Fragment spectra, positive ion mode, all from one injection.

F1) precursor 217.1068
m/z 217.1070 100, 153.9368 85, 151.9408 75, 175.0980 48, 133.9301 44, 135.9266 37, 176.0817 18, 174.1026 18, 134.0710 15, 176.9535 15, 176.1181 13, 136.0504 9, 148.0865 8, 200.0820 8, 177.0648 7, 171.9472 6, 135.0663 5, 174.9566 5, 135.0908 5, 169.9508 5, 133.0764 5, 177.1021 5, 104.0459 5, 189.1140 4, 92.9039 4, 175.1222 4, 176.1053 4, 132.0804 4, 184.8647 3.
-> Low-mass fragments fit 148.0865 C8H10N3+, 134.0710 C7H8N3+. RT = 7.2 min

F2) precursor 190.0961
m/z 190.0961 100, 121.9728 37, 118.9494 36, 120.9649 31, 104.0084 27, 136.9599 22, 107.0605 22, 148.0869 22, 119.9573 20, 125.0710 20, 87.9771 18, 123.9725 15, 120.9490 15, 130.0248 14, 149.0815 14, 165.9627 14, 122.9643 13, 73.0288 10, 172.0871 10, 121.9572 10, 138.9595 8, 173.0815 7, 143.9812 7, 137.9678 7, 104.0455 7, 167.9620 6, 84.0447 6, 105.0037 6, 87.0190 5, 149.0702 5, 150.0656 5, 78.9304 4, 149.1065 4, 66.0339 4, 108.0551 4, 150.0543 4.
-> Ion formula probably C10H12N3O+. This scan alone may not settle the call. Much of the strong signal is not assigned to this ion. RT = 7.2 min

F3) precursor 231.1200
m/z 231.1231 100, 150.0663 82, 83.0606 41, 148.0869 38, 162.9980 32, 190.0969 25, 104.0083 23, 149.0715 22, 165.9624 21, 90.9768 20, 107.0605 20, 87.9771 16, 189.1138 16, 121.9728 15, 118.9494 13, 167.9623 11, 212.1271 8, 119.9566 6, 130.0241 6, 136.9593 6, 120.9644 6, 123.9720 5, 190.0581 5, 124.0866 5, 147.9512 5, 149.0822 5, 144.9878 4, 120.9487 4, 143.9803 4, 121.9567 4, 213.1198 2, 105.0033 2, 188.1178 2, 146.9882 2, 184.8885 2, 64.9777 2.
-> Low-mass fragments fit 124.0866 C6H10N3+, 107.0605 C6H7N2+, 83.0606 C4H7N2+. RT = 7.5 min

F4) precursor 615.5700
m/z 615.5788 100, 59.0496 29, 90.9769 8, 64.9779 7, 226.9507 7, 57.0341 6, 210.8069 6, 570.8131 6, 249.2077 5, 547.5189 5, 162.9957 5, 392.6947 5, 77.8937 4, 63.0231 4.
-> Low-mass fragments fit 63.0231 C5H3+, 59.0496 C3H7O+, 57.0341 C3H5O+. RT = 7.5 min

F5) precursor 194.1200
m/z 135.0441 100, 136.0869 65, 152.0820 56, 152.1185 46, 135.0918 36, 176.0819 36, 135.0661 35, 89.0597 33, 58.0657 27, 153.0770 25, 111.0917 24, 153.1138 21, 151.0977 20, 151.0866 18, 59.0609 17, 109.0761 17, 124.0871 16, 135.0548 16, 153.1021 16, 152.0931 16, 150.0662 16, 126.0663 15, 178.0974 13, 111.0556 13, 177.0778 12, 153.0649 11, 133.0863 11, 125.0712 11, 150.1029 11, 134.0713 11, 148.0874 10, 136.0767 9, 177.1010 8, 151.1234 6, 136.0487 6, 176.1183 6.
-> Low-mass fragments fit 136.0767 C8H10NO+, 89.0597 C4H9O2+, 58.0657 C3H8N+. Commonly read as 89.0597 (polyethylene glycol unit), though other structures fit. RT = 7.6 min

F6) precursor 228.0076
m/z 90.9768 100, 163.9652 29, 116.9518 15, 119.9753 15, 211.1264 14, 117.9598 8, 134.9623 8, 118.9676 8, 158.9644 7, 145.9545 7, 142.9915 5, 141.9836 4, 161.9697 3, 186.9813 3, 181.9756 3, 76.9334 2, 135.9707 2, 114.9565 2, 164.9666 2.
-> Reads as inorganic or metal-containing ion. Estimated probability 0.80. RT = 7.6 min

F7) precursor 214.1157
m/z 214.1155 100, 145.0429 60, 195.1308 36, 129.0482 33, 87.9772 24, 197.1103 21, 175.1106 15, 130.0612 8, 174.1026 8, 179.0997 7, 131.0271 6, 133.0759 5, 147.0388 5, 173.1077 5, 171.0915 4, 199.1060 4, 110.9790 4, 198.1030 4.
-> Not annotated. RT = 7.6 min

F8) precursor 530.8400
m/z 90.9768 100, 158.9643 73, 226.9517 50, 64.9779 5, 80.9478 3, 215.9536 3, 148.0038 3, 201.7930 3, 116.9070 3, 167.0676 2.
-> Probably not a sample metabolite as such: salt cluster ion, C5H9O12Cl2Na7K+. Estimated probability 0.85. RT = 7.7 min

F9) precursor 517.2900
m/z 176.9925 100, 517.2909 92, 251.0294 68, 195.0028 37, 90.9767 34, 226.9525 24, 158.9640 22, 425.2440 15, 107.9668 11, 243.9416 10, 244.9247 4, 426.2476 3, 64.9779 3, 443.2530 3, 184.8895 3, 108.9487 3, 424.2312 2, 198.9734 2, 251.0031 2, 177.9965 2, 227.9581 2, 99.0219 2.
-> A weak lead: LPG O-18:2, C24H47O8P, [M+Na]+. Estimated probability 0.65. RT = 7.7 min.
Assigned peaks: 176.9925 = C3H7NaO5P+; 195.0028 = C3H9NaO6P+; 251.0294 = C6H13NaO7P+; 517.2909 = C24H47NaO8P+ (precursor)

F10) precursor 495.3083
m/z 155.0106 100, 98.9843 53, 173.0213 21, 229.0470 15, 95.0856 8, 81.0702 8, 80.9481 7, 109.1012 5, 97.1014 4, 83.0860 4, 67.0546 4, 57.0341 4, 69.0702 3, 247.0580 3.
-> Likely formula C24H47O8P ([M+H]+, ion C24H48O8P+). Likely class: Glycerophospholipids. Estimated probability 0.99. RT = 7.7 min.
Assigned peaks: 67.0546 = C5H7+; 81.0702 = C6H9+; 83.0860 = C6H11+; 95.0856 = C7H11+; 97.1014 = C7H13+; 98.9843 = H4O4P+; 109.1012 = C8H13+; 155.0106 = C3H8O5P+; 173.0213 = C3H10O6P+; 229.0470 = C6H14O7P+

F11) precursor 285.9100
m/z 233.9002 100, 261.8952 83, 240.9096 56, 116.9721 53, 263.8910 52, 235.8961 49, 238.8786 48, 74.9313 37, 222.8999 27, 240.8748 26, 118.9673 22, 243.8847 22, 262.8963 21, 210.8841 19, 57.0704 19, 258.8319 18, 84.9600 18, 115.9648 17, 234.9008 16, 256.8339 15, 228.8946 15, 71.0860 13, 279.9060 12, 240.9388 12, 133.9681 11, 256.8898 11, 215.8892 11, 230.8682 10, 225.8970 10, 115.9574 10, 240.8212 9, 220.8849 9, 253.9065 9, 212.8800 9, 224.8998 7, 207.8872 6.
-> Reads as inorganic or metal-containing ion. Estimated probability 0.80. RT = 7.7 min

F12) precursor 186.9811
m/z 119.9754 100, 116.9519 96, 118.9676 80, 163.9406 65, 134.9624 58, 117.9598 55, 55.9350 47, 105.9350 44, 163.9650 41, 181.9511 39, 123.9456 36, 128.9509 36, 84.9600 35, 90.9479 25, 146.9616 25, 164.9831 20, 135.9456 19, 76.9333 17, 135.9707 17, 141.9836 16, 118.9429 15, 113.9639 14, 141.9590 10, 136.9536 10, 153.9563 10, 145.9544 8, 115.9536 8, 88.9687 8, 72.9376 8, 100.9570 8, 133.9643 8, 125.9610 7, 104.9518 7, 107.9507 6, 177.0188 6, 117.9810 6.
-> Reads as inorganic or metal-containing ion. Estimated probability 0.80. RT = 7.8 min

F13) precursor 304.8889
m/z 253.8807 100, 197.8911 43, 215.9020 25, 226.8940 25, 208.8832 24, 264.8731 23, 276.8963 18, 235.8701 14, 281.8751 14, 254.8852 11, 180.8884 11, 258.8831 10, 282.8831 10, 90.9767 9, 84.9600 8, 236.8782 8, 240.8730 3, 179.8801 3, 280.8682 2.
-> Reads as inorganic or metal-containing ion. Estimated probability 0.80. RT = 7.8 min

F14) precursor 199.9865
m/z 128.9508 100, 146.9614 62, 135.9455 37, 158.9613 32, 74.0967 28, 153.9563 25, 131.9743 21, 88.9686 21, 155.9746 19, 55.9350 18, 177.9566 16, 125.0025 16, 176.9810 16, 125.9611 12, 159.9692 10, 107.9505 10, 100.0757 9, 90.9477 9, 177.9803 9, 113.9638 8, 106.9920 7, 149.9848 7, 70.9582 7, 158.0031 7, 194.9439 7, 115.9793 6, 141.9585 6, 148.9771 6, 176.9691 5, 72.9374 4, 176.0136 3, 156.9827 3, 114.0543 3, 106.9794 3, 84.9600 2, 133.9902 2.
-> Reads as inorganic or metal-containing ion. Estimated probability 0.80. RT = 9.0 min

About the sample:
Sample origin: Mus musculus
Acquired on: Q Exactive
Preparation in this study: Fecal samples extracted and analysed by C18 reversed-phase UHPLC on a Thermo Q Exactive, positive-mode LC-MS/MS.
This injection: treatment: control (no sleep disruption); method: C18 RP UHPLC, Q Exactive, positive mode; material: feces; time: day 4 of sleep disruption; medium: high-fat diet; latitude and longitude as deposited: 42.06 N, 87.67 W; strain: C57BL/6N
Title: ONR MouseStudy
